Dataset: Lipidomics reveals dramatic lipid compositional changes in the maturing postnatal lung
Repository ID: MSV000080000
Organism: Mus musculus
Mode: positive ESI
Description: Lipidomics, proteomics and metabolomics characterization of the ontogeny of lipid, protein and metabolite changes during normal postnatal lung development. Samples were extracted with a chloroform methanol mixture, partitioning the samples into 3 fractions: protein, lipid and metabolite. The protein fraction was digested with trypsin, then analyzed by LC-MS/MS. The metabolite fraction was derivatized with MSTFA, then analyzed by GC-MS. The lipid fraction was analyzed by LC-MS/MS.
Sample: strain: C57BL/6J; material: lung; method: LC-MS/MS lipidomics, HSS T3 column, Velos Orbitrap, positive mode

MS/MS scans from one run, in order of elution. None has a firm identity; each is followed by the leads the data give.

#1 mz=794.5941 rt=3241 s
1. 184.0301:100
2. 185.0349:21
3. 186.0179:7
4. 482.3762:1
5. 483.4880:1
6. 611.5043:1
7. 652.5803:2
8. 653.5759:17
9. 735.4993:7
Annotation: Best ion formula, uncertain: C46H85NO7P+. (p = 0.73)

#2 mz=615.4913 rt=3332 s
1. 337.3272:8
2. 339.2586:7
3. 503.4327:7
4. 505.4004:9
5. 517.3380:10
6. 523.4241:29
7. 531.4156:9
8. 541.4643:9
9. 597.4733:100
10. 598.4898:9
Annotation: The ion is C39H67O5+. A better scan would help confirm this.

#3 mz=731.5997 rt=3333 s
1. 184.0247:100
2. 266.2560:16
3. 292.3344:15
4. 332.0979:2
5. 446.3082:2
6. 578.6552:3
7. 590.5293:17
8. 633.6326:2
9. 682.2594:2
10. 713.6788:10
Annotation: Best ion formula, uncertain: C41H84N2O6P+.

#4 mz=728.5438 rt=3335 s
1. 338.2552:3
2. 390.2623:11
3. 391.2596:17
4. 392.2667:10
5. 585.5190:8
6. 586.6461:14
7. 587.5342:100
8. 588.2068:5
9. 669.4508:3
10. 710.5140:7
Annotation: Tentative formulas, best first: C41H80NO5P2+ 0.10. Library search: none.

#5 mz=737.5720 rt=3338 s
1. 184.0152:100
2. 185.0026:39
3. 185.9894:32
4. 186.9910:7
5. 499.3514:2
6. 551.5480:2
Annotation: Tentative formulas, best first: C39H82N2O8P+ 0.09. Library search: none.

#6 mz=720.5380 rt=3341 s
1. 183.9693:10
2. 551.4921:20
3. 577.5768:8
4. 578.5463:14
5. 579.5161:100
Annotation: Tentative formulas, best first: C39H80NO6P2+ 0.23. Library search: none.

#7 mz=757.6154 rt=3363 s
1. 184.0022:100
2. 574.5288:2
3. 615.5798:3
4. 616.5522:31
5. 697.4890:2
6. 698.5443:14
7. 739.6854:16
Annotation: Best ion formula, uncertain: C43H86N2O6P+.

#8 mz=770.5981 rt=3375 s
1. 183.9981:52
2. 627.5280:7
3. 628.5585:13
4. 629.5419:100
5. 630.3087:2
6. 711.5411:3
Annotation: Best ion formula, uncertain: C44H85NO7P+. A better scan would help confirm this.
